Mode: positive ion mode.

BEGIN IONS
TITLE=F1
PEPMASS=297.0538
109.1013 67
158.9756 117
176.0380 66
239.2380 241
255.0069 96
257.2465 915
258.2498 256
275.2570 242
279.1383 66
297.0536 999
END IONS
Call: Best ion formula, uncertain: C14H15Cl2N2O+. Some main peaks are unassigned, so the spectrum may be mixed. Retention 226 s.

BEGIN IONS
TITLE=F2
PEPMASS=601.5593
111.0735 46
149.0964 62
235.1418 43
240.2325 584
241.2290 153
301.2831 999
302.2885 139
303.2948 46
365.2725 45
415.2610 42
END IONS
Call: Best ion formula, uncertain: C34H73N4O4+. This ion alone may not settle the call. Retention 274 s.
Assigned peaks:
  301.2831 C17H37N2O2+
  240.2325 C15H30NO+
  235.1418 C13H19N2O2+
  149.0964 C10H13O+

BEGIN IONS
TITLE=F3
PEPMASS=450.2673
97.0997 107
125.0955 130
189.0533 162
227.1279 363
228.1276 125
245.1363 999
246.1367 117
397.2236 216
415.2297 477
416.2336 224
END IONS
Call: Best ion formula, uncertain: C21H40NO9+. Retention 255 s.
Assigned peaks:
  415.2297 C21H35O8+
  397.2236 C21H33O7+
  245.1363 C12H21O5+
  227.1279 C12H19O4+
  189.0533 C11H9O3+
  125.0955 C8H13O+
  97.0997 C7H13+

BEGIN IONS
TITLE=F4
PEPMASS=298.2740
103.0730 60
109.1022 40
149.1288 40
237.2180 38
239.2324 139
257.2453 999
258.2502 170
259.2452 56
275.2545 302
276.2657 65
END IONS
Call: Best ion formula, uncertain: C18H36NO2+. A better scan would help confirm this. Retention 218 s.
Assigned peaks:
  257.2453 C16H33O2+
  103.0730 C5H11O2+

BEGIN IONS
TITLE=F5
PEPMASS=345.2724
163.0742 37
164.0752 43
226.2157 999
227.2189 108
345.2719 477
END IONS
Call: [M+H]+ of C18H36N2O4; a weak lead is CCCCCCCCCCCC(=O)NCCN(CCO)CC(=O)O or something close to it. Likely class: Carboxylic acids and derivatives. Retention 271 s.
Assigned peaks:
  345.2719 C18H37N2O4+ precursor
  226.2157 C14H28NO+
Possible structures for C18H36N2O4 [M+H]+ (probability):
  CCCCCCCCCCCC(=O)NCCN(CCO)CC(=O)O, p=0.68
  other, p=0.32

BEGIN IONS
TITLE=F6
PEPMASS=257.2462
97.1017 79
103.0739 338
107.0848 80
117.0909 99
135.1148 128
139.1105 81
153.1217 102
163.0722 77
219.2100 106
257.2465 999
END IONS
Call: Best ion formula, uncertain: C16H33O2+. Likely class: Fatty Acyls. Retention 265 s.
Assigned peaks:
  257.2465 C16H33O2+ precursor
  139.1105 C9H15O+
  135.1148 C10H15+
  117.0909 C6H13O2+
  107.0848 C8H11+
  103.0739 C5H11O2+
  97.1017 C7H13+
Possible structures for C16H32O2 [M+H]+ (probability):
  Methyl pentadecanoate, CCCCCCCCCCCCCCC(=O)OC, p=0.46
  other, p=0.54

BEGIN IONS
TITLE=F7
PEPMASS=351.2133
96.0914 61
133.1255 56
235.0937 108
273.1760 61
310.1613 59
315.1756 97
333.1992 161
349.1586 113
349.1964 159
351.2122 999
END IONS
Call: Best ion formula, uncertain: C20H31O5+. A better scan would help confirm this. Retention 202 s.

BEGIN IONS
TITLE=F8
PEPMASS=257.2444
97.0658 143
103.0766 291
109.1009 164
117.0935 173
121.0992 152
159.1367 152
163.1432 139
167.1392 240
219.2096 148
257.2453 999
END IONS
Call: Ion formula C16H33O2+; adduct and structure open. A better scan would help confirm this. Retention 230 s.

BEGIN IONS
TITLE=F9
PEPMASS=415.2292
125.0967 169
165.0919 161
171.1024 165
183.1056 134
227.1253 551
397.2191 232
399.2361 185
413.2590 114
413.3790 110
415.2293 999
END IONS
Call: Best ion formula, uncertain: C21H35O8+. May be an in-source fragment. Retention 258 s.

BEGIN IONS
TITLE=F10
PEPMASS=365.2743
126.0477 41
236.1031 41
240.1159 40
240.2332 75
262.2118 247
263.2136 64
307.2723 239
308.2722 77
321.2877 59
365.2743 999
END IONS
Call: Likely Lauramidopropyl betaine, CCCCCCCCCCCC(=O)NCCC[N+](C)(C)CC(=O)[O-] or a close isomer (C19H38N2O3, [M+Na]+). A better scan would help confirm this. Retention 274 s.
Assigned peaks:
  365.2743 C19H38N2NaO3+ precursor
  321.2877 C18H38N2NaO+
  262.2118 C15H29NNaO+
  240.2332 C15H30NO+
Possible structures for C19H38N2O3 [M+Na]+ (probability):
  Lauramidopropyl betaine, CCCCCCCCCCCC(=O)NCCC[N+](C)(C)CC(=O)[O-], p=0.75
  other, p=0.25

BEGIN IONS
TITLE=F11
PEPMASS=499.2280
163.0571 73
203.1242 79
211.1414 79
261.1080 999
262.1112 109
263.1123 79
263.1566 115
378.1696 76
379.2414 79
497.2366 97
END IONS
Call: Best ion formula, uncertain: C26H36NaO8+. A better scan would help confirm this. Retention 238 s.

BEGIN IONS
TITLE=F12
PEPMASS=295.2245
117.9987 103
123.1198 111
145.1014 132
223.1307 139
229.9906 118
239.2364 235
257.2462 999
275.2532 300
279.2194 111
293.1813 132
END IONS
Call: Best ion formula, uncertain: C18H31O3+. A better scan would help confirm this. Some main peaks are unassigned, so the spectrum may be mixed. Retention 280 s.

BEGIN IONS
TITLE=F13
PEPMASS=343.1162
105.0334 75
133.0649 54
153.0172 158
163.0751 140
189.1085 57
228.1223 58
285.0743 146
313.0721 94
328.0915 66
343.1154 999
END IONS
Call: [M+H]+ of C19H18O6; a weak lead is 6-Demethoxytangeretin, COc1ccc(-c2cc(=O)c3c(OC)cc(OC)c(OC)c3o2)cc1 or something close to it. Retention 264 s.
Assigned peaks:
  343.1154 C19H19O6+ precursor
  313.0721 C17H13O6+
  285.0743 C16H13O5+
  163.0751 C10H11O2+
  153.0172 C7H5O4+
  133.0649 C9H9O+
  105.0334 C7H5O+
Possible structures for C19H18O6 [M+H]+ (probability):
  6-Demethoxytangeretin, COc1ccc(-c2cc(=O)c3c(OC)cc(OC)c(OC)c3o2)cc1, p=0.13
  other, p=0.87

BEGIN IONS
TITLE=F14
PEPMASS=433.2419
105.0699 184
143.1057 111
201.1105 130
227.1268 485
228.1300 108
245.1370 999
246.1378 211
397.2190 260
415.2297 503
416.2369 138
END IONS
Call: Best ion formula, uncertain: C21H37O9+. Retention 253 s.
Assigned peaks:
  415.2297 C21H35O8+
  397.2190 C21H33O7+
  245.1370 C12H21O5+
  227.1268 C12H19O4+
  201.1105 C10H17O4+
  143.1057 C8H15O2+
  105.0699 C8H9+

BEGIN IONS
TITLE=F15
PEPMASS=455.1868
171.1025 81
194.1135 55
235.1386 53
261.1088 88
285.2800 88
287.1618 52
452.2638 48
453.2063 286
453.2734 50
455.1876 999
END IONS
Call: Ion formula C20H32NaO10+; adduct and structure open. This ion alone may not settle the call. Retention 241 s.

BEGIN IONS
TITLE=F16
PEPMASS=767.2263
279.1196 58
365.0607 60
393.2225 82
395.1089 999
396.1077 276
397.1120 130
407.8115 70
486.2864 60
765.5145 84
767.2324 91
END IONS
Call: Best ion formula, uncertain: C40H40NaO14+. A better scan would help confirm this. Retention 265 s.

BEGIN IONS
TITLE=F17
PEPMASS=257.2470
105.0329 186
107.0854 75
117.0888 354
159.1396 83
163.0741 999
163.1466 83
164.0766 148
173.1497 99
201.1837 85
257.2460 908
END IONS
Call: Best ion formula, uncertain: C16H33O2+. A better scan would help confirm this. Retention 243 s.

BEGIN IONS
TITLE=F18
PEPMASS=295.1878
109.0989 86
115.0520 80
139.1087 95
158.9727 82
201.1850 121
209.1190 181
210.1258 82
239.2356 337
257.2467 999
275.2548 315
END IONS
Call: Best ion formula, uncertain: C17H27O4+. A better scan would help confirm this. Some main peaks are unassigned, so the spectrum may be mixed. Retention 225 s.

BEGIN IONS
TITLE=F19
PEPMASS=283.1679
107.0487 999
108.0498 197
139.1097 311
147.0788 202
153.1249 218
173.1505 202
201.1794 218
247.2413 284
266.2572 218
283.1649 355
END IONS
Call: Best ion formula, uncertain: C19H23O2+. A better scan would help confirm this. Some main peaks are unassigned, so the spectrum may be mixed. Retention 214 s.

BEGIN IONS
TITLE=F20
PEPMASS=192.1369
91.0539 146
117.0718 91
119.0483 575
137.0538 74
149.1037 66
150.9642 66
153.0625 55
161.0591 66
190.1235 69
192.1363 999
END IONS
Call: Best ion formula, uncertain: C12H18NO+. Likely class: Benzene and substituted derivatives. Retention 248 s.
Assigned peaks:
  192.1363 C12H18NO+ precursor
  119.0483 C8H7O+
  91.0539 C7H7+

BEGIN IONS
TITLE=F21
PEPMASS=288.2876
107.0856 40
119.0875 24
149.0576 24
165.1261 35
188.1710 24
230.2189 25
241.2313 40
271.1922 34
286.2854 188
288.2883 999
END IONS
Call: Best ion formula, uncertain: C17H38NO2+. A better scan would help confirm this. Retention 275 s.

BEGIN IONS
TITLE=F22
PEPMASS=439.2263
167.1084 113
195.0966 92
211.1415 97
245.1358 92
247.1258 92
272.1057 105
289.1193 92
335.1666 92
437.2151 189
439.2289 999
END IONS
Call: Best ion formula, uncertain: C21H36NaO8+. This ion alone may not settle the call. Retention 277 s.

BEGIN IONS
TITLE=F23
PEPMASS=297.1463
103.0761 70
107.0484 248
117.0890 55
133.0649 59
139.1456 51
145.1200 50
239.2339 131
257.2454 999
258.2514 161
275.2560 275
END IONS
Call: Best ion formula, uncertain: C19H21O3+. A better scan would help confirm this. Some main peaks are unassigned, so the spectrum may be mixed. Retention 262 s.

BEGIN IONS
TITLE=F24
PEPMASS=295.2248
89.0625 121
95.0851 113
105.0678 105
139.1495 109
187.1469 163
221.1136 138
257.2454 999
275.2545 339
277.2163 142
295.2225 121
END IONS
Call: Ion formula C18H31O3+; adduct and structure open. A better scan would help confirm this. Some main peaks are unassigned, so the spectrum may be mixed. Retention 247 s.

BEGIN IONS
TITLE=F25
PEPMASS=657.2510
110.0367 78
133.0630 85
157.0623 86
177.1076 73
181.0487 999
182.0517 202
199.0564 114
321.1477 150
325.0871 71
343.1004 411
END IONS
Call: Best ion formula, uncertain: C34H41O13+. A better scan would help confirm this. Retention 220 s.
Assigned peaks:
  343.1004 C15H19O9+
  321.1477 C21H21O3+
  181.0487 C9H9O4+
  157.0623 C11H9O+
  133.0630 C9H9O+

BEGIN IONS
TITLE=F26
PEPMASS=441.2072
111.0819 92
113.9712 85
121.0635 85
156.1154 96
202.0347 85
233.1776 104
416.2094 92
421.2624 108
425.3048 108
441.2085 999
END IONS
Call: Best ion formula, uncertain: C20H34NaO9+. This ion alone may not settle the call. Retention 242 s.

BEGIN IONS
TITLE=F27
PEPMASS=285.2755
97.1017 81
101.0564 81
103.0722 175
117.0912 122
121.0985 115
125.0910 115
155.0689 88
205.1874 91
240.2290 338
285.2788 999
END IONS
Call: Best ion formula, uncertain: C18H37O2+. A better scan would help confirm this. Retention 281 s.

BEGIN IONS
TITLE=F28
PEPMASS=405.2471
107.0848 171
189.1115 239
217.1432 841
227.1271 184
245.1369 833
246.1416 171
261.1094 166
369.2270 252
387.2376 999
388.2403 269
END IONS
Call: Best ion formula, uncertain: C20H37O8+. Retention 246 s.
Assigned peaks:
  387.2376 C20H35O7+
  369.2270 C20H33O6+
  245.1369 C12H21O5+
  227.1271 C12H19O4+
  217.1432 C11H21O4+
  189.1115 C9H17O4+
  107.0848 C8H11+

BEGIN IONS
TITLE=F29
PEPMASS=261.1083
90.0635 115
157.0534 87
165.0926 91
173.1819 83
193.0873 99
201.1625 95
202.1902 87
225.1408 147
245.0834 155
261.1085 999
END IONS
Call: Ion formula C13H18NaO4+; adduct and structure open. This ion alone may not settle the call. Retention 231 s.

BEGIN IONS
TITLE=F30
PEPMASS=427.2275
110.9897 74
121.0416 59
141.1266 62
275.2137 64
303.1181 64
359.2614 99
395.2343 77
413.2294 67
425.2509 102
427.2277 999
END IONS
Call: Ion formula C20H36NaO8+; adduct and structure open. This ion alone may not settle the call. Retention 247 s.

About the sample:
Sample origin: Homo sapiens
Acquired on: maXis
Sample: material: skin swab
Title: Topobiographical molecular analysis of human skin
